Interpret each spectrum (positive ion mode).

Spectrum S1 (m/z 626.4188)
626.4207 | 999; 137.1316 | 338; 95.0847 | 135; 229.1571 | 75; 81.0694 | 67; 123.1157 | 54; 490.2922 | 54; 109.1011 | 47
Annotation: By mass alone: 109.1011 C8H13+, 81.0694 C6H9+. Tentative formulas, best first: C34H61NO7P+, score 0.37. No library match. RT = 937 s

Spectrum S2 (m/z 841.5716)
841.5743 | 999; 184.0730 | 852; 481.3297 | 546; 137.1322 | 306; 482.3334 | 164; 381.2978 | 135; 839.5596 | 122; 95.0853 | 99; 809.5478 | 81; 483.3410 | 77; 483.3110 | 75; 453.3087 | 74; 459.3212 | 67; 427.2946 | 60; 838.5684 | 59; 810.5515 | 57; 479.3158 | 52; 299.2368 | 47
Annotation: By mass alone: 95.0853 C7H11+. No confident formula. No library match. RT = 938 s

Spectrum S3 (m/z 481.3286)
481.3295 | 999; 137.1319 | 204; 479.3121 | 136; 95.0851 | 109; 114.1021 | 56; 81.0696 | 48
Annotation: By mass alone: 95.0851 C7H11+, 81.0696 C6H9+. No confident formula. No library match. RT = 940 s

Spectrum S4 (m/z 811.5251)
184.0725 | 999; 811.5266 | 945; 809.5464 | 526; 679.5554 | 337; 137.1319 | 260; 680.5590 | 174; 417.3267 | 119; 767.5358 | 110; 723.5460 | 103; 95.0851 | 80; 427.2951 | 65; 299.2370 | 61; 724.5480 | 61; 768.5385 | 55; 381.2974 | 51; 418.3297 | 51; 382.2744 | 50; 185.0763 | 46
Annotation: Neutral losses: CO2 to 767.5358. By mass alone: 95.0851 C7H11+. No confident formula. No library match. RT = 941 s

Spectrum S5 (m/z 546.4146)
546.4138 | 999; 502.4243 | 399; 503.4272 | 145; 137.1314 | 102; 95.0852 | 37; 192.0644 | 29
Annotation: Neutral losses: CO2 to 502.4243. By mass alone: 95.0852 C7H11+. No confident formula. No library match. RT = 943 s

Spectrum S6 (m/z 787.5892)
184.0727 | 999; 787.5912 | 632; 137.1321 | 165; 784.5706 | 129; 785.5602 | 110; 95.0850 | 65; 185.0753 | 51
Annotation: By mass alone: 95.0850 C7H11+. No confident formula. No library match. RT = 949 s

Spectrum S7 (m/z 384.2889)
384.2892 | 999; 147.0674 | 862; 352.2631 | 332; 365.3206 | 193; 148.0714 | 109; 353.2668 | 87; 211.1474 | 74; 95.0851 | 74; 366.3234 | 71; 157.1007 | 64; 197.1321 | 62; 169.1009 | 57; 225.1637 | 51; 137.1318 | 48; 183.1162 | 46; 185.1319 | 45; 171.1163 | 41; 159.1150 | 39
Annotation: Likely siloxane background ion. RT = 961 s

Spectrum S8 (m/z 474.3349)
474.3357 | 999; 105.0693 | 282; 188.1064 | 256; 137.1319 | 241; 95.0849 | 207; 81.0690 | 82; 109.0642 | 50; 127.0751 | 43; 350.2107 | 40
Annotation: Tentative formulas, best first: C32H44NO2+, score 0.54; C25H49NO5P+, score 0.22. If right, neutral C32H43NO2, [M+H]+. Under C32H44NO2+: fragments: 350.2107 C23H28NO2+, 188.1064 C12H14NO+, 127.0751 C7H11O2+, 109.0642 C7H9O+, 105.0693 C8H9+, 95.0849 C7H11+, 81.0690 C6H9+. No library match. RT = 963 s

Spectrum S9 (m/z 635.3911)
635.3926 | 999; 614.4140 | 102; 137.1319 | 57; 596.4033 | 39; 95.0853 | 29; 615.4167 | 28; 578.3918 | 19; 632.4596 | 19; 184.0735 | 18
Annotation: By mass alone: 95.0853 C7H11+. No confident formula. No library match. RT = 967 s

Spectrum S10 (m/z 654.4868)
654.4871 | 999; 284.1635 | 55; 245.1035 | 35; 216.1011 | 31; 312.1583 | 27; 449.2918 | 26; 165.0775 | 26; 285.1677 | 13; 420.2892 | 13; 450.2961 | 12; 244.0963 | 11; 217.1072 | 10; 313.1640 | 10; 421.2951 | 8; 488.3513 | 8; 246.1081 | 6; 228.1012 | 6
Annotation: Tentative formulas, best first: C37H69NO6P+, score 0.33. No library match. RT = 969 s

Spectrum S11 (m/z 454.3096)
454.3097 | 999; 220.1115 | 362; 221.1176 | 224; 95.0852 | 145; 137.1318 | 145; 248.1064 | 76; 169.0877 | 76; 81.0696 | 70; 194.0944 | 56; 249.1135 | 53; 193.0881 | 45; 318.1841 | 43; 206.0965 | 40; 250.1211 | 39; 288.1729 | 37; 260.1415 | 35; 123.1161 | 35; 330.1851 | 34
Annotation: By mass alone: 95.0852 C7H11+, 81.0696 C6H9+. Tentative formulas, best first: C24H44N3O3S+, score 0.19. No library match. RT = 969 s

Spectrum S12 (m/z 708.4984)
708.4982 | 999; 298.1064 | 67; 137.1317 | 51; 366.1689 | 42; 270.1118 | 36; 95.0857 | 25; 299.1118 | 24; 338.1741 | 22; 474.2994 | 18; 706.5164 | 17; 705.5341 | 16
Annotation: By mass alone: 95.0857 C7H11+. Tentative formulas, best first: C40H71NO7P+, score 0.18. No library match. RT = 970 s

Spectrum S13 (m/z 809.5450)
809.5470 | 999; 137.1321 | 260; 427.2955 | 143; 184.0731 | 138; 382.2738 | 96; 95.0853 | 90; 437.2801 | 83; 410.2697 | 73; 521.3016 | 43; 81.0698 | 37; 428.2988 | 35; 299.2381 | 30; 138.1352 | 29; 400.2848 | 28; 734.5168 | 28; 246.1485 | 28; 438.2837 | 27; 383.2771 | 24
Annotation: Neutral losses: C2H5NO2 to 734.5168. By mass alone: 95.0853 C7H11+, 81.0698 C6H9+. No confident formula. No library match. RT = 976 s

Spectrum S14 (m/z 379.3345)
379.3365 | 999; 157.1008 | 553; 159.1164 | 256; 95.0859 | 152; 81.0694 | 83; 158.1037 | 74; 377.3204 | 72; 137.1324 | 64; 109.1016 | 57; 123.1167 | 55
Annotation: Best ion formula, uncertain: C28H43+. RT = 976 s.
Chance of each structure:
  Cc1c2c(cc3c1CCC1(C)C3CCC1C(C)CCC(C)C(C)C)CC(O)CC2 as [M+H-H2O]+ (0.07)
  Cc1c2c(cc3c1CCC1(C)C3CCC1C(C)CCC(C)C(C)C)CCC=C2 as [M+H]+ (0.06)
  not listed (0.87)
Peak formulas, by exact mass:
  m/z 379.3365 C28H43+ (precursor)
  m/z 159.1164 C12H15+
  m/z 157.1008 C12H13+
  m/z 123.1167 C9H15+
  m/z 109.1016 C8H13+
  m/z 95.0859 C7H11+
  m/z 81.0694 C6H9+

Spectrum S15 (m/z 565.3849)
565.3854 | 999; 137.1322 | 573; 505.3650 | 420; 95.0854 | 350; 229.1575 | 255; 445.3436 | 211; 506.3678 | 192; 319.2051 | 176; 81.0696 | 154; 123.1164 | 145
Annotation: Best ion formula, uncertain: C29H58O8P+. RT = 979 s.
Chance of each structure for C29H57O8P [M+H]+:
  CCCCCCCCCCCCCCCC(=O)OCC(COP(=O)(O)OC)OC(=O)CCCCCCCC (0.42)
  not listed (0.58)
Peak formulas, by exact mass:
  m/z 565.3854 C29H58O8P+ (precursor)
  m/z 505.3650 C27H54O6P+ (C2H4O2 lost)
  m/z 445.3436 C25H50O4P+ (C4H8O4 lost)
  m/z 319.2051 C16H32O4P+
  m/z 229.1575 C16H21O+
  m/z 123.1164 C9H15+
  m/z 95.0854 C7H11+
  m/z 81.0696 C6H9+

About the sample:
Source: Dictyonella (sponge)
Preparation in this study: Freeze-dried sponge tissue extracted in dichloromethane-methanol 1:1, resuspended in methanol; C18 reversed-phase UPLC, Bruker ImpactII Qq-TOF, positive ESI, data-dependent MS/MS.
Setting: Solomon Islands
Extract: dichloromethane-methanol (1:1)
Method: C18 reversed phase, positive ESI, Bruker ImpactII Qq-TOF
Material: frozen sponge tissue
Title: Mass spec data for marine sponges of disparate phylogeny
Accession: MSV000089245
